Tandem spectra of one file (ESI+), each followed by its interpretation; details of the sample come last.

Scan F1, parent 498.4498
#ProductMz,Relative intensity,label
242.2141,12,
255.2304,16,C16H31O2+
270.2409,100,C16H32NO2+
271.2411,19,C20H31+
288.2519,17,C16H34NO3+
298.2738,100,C18H36NO2+
299.2802,24,
316.2800,21,
326.3076,12,C20H40NO2+
498.4525,15,C30H60NO4+ (precursor)
Result: Ion formula probably C30H60NO4+. Estimated probability 0.74. Eluted at 849 s.

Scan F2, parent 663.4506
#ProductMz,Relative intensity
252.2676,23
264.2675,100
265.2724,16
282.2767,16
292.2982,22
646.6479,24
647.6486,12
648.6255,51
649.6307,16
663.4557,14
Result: Ion formula probably C42H64O4P+. A better scan would help confirm this. Much of the strong signal is not assigned to this ion. Eluted at 858 s.

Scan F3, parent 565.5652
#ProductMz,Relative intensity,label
264.2660,11,C18H34N+
281.2920,31,C18H37N2+
282.2785,97,C18H36NO+
283.2800,22,
309.3261,28,C20H41N2+
310.3095,69,C20H40NO+
311.3148,24,
327.3382,20,C20H43N2O+
328.3446,14,
565.5607,100,C36H73N2O2+ (precursor)
Result: Tentatively N-[2-(hexadecanoylamino)ethyl]octadecanamide, CCCCCCCCCCCCCCCCCC(=O)NCCNC(=O)CCCCCCCCCCCCCCC or a related isomer (C36H72N2O2, [M+H]+). A better scan would help confirm this. Estimated probability 0.66. Eluted at 862 s.
Chance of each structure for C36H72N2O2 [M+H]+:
- N-[2-(hexadecanoylamino)ethyl]octadecanamide, CCCCCCCCCCCCCCCCCC(=O)NCCNC(=O)CCCCCCCCCCCCCCC (0.66)
- none of these (0.34)

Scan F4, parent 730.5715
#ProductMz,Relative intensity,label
97.1036,16,
167.0554,21,
184.0734,83,
223.0577,18,
246.0396,18,
468.3509,16,
589.5519,100,C39H73O3+
590.5591,54,C35H77NO3P+
591.5668,56,
686.4418,17,
Result: Ion formula probably C41H81NO7P+. Estimated probability 0.57. Eluted at 871 s.

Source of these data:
Source given for the study: mixed oral bacterial isolates
Instrument: maXis
Material: biofilm extract
Medium: SHI medium with sucrose
Data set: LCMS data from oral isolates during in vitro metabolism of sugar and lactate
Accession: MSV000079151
